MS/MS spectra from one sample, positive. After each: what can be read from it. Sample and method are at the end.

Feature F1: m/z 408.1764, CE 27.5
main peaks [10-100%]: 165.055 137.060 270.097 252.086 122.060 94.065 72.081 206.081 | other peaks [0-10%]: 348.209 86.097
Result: Tentative composition C19H26N3O7+. (p = 0.69).
Peaks:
72.081: C4H10N+
86.097: C5H12N+
94.065: C6H8N+
122.060: C7H8NO+
137.060: C8H9O2+
165.055: C9H9O3+
206.081: C11H12NO3+
252.086: C12H14NO5+
270.097: C12H16NO6+

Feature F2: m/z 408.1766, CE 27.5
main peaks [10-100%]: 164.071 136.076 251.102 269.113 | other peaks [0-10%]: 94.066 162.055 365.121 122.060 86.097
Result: Tentative composition C19H26N3O7+. (p = 0.51).
Peaks:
86.097: C5H12N+
94.066: C6H8N+
122.060: C7H8NO+
136.076: C8H10NO+
162.055: C9H8NO2+
164.071: C9H10NO2+
251.102: C12H15N2O4+
269.113: C12H17N2O5+

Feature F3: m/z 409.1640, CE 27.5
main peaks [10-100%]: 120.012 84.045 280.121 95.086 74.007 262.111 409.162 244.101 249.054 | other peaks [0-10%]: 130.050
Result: Neutral losses: C5H7NO3 to 280.121. Ranked ion formulas (unconfirmed): C16H29N2O8S+ (89% of fragment height). Assuming C16H29N2O8S+: main product ions: 280.121 C11H22NO5S+, 262.111 C11H20NO4S+, 249.054 C8H13N2O5S+, 244.101 C11H18NO3S+, 130.050 C5H8NO3+, 120.012 C3H6NO2S+, 95.086 C7H11+, 84.045 C4H6NO+, 74.007 C2H4NS+. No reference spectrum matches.

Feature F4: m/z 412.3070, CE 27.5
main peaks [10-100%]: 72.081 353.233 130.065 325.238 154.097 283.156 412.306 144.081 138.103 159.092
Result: Low-mass fragments fit 159.092 C10H11N2+, 154.097 C7H12N3O+, 144.081 C10H10N+, 138.103 C7H12N3+, 130.065 C9H8N+. Formula: undetermined. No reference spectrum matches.

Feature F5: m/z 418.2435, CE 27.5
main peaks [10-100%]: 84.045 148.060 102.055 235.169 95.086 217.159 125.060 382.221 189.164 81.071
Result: Ion C20H36NO8+, likely [M+H]+ of C20H35NO8; structure open. (p = 0.74).
Peaks:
81.071: C6H9+
84.045: C4H6NO+
95.086: C7H11+
102.055: C4H8NO2+
125.060: C7H9O2+
148.060: C5H10NO4+
189.164: C14H21+
217.159: C15H21O+
235.169: C15H23O2+

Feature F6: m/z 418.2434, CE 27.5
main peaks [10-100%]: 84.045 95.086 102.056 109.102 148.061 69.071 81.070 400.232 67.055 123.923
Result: Tentative composition C20H36NO8+. (p = 0.84).
Peaks:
67.055: C5H7+
69.071: C5H9+
81.070: C6H9+
84.045: C4H6NO+
95.086: C7H11+
102.056: C4H8NO2+
109.102: C8H13+
148.061: C5H10NO4+

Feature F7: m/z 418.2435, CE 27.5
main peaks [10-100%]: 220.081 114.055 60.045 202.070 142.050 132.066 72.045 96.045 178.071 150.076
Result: Tentative composition C20H36NO8+. (p = 0.83).
Peaks:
60.045: C2H6NO+
72.045: C3H6NO+
96.045: C5H6NO+
114.055: C5H8NO2+
132.066: C5H10NO3+
142.050: C6H8NO3+
150.076: C5H12NO4+
178.071: C6H12NO5+
220.081: C8H14NO6+

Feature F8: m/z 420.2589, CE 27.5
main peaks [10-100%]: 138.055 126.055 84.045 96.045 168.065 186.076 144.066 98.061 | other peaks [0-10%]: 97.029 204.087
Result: Ion C20H38NO8+, likely [M+H]+ of C20H37NO8; structure open. (p = 0.73).
Peaks:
84.045: C4H6NO+
96.045: C5H6NO+
97.029: C5H5O2+
98.061: C5H8NO+
126.055: C6H8NO2+
138.055: C7H8NO2+
144.066: C6H10NO3+
168.065: C8H10NO3+
186.076: C8H12NO4+
204.087: C8H14NO5+
Possible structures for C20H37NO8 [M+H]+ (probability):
CC(=O)N(C(=O)CCCCCCCCCCCO)C1C(O)OC(CO)C(O)C1O (in silico), p=12%
CC(=O)NC1C(OCCCCCCCCCCCC(=O)O)OC(CO)C(O)C1O (in silico), p=3%
something else, p=85%

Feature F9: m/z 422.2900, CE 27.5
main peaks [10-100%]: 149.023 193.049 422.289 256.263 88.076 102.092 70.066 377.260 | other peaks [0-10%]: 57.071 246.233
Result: Ion C24H40NO5+, likely [M+H]+ of C24H39NO5; structure open. (p = 0.75).
Peaks:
57.071: C4H9+
70.066: C4H8N+
88.076: C4H10NO+
102.092: C5H12NO+
149.023: C8H5O3+
193.049: C10H9O4+
422.289: precursor
Possible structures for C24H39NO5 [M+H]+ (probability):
CCCCCCCCCCCCN(CCO)CCOC(=O)c1ccc(C(=O)O)cc1 (in silico), p=15%
something else, p=85%

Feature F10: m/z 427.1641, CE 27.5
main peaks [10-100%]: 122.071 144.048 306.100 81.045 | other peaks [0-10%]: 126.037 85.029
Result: Tentative composition C18H27N4O6S+. (p = 0.60).
Peaks:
81.045: C4H5N2+
85.029: C4H5O2+
122.071: C6H8N3+
126.037: C6H8NS+
144.048: C6H10NOS+
306.100: C10H18N4O5S+•
Possible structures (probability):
cetotiamine, CCOC(=O)OCCC(SC(=O)OCC)=C(C)N(C=O)Cc1cnc(C)nc1N as [M+H]+, p=36%
Cc1ncc(C[n+]2csc(CCOC3OC(CO)C(O)C(O)C3O)c2C)c(N)n1 as [M]+, p=20%
something else, p=44%

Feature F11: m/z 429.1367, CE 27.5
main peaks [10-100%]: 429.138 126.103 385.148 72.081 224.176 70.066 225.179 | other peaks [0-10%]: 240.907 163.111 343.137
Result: Neutral losses: CO2 to 385.148, C3H2O3 to 343.137. Low-mass fragments fit 126.103 C6H12N3+, 72.081 C4H10N+. Ranked ion formulas (unconfirmed): C15H21N6O9+ (58% of fragment height). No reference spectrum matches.

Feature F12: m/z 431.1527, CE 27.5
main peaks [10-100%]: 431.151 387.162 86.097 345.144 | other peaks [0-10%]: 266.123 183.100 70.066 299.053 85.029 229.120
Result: Low-mass fragments fit 86.097 C5H12N+, 70.066 C4H8N+. Formula: undetermined. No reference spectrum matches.

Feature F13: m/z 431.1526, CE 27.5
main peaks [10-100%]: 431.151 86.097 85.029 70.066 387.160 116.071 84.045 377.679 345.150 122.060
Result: Low-mass fragments fit 122.060 C7H8NO+, 116.071 C5H10NO2+, 86.097 C5H12N+, 85.029 C4H5O2+, 84.045 C4H6NO+, 70.066 C4H8N+. Formula: undetermined. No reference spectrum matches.

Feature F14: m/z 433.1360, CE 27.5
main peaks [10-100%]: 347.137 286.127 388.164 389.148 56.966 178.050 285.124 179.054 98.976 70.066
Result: Neutral losses: C3H2O3 to 347.137. Low-mass fragments fit 70.066 C4H8N+. Formula: undetermined. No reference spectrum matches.

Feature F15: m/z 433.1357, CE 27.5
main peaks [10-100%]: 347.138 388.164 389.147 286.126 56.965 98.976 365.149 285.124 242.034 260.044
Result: Neutral losses: CO2 to 389.147. Formula: undetermined. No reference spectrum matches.

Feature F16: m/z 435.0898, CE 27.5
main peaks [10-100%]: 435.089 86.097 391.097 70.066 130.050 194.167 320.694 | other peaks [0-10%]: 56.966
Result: Low-mass fragments fit 130.050 C5H8NO3+, 86.097 C5H12N+, 70.066 C4H8N+. Formula: undetermined. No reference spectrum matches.

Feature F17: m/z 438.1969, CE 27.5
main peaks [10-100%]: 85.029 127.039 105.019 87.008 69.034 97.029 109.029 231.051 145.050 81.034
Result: Ion C18H32NO11+, likely [M+NH4]+ of C18H28O11; structure open. (p = 0.84).
Peaks:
69.034: C4H5O+
81.034: C5H5O+
85.029: C4H5O2+
87.008: C3H3O3+
97.029: C5H5O2+
105.019: C3H5O4+
109.029: C6H5O2+
127.039: C6H7O3+
145.050: C6H9O4+
231.051: C9H11O7+

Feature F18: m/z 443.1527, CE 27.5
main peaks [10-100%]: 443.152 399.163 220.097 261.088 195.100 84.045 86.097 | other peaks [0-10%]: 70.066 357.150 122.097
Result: Neutral losses: CO2 to 399.163. Low-mass fragments fit 122.097 C8H12N+, 86.097 C5H12N+, 84.045 C4H6NO+. Formula: undetermined. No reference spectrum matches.

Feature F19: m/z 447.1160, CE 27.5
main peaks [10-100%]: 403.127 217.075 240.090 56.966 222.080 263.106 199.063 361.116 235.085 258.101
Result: Neutral losses: CO2 to 403.127, C3H2O3 to 361.116. Formula: undetermined. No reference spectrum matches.

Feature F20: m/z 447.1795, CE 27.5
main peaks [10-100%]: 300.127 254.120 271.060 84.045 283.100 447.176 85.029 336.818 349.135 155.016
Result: Low-mass fragments fit 85.029 C4H5O2+, 84.045 C4H6NO+. Formula: undetermined. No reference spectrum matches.

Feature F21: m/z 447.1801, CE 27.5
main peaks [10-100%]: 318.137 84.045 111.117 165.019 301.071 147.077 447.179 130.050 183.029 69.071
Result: Low-mass fragments fit 147.077 C5H11N2O3+, 130.050 C5H8NO3+, 111.117 C8H15+, 84.045 C4H6NO+, 69.071 C5H9+. Ranked ion formulas (unconfirmed): C19H31N2O8S+ (89% of fragment height). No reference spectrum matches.

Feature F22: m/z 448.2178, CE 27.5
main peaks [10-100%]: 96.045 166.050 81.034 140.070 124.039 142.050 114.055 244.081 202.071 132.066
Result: Tentative composition C20H34NO10+. (p = 0.88).
Peaks:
81.034: C5H5O+
96.045: C5H6NO+
114.055: C5H8NO2+
124.039: C6H6NO2+
132.066: C5H10NO3+
140.070: C7H10NO2+
142.050: C6H8NO3+
166.050: C8H8NO3+
202.071: C8H12NO5+

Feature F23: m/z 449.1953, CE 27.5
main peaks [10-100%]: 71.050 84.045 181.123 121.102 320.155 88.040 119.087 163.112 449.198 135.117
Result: Low-mass fragments fit 163.112 C11H15O+, 135.117 C10H15+, 121.102 C9H13+, 84.045 C4H6NO+. Formula: undetermined. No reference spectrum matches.

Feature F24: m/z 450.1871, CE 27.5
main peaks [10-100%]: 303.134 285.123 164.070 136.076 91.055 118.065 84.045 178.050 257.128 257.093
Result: Tentative composition C21H28N3O8+. (p = 0.65).
Peaks:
84.045: C4H6NO+
91.055: C7H7+
118.065: C8H8N+
136.076: C8H10NO+
164.070: C9H10NO2+
178.050: C9H8NO3+
257.093: C14H13N2O3+
257.128: C15H17N2O2+
285.123: C16H17N2O3+
303.134: C16H19N2O4+

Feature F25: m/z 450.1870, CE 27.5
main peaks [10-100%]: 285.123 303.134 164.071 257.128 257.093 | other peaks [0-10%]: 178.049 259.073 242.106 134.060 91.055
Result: Tentative composition C21H28N3O8+. (p = 0.65).
Peaks:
91.055: C7H7+
134.060: C8H8NO+
164.071: C9H10NO2+
178.049: C9H8NO3+
257.093: C14H13N2O3+
285.123: C16H17N2O3+
303.134: C16H19N2O4+

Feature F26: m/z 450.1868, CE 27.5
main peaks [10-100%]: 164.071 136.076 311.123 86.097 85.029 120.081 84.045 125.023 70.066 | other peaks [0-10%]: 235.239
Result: Low-mass fragments fit 136.076 C8H10NO+, 125.023 C6H5O3+, 120.081 C8H10N+, 86.097 C5H12N+, 85.029 C4H5O2+, 84.045 C4H6NO+. Ranked ion formulas (unconfirmed): C17H34NNaO9P+ (76% of fragment height). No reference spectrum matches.

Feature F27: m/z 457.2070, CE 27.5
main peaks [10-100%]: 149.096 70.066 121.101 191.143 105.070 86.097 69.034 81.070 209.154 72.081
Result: Low-mass fragments fit 149.096 C10H13O+, 121.101 C9H13+, 105.070 C8H9+, 86.097 C5H12N+, 81.070 C6H9+, 69.034 C4H5O+. Formula: undetermined. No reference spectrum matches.

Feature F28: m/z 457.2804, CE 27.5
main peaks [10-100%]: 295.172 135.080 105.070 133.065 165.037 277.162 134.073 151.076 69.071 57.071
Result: Ion C25H45O3S2+, likely [M+H]+ of C25H44O3S2; structure open. (p = 0.80).
Peaks:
57.071: C4H9+
69.071: C5H9+
105.070: C8H9+
133.065: C9H9O+
134.073: C9H10O+•
135.080: C9H11O+
151.076: C9H11O2+
165.037: C9H9OS+
277.162: C17H25OS+
295.172: C17H27O2S+

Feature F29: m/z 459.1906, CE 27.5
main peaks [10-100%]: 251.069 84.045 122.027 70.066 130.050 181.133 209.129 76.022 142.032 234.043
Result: Low-mass fragments fit 130.050 C5H8NO3+, 84.045 C4H6NO+. Ranked ion formulas (unconfirmed): C19H31N4O7S+ (84% of fragment height). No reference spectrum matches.

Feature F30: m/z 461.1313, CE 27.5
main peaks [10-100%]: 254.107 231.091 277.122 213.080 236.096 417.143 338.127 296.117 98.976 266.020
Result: Neutral losses: CO2 to 417.143. Formula: undetermined. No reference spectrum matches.

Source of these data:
Organism listed for the study: Physcomitrium patens
Acquired on: Q Exactive
Dataset: Reference metabolome of Physcomitrium patens, several tissues, redundant spectra removed
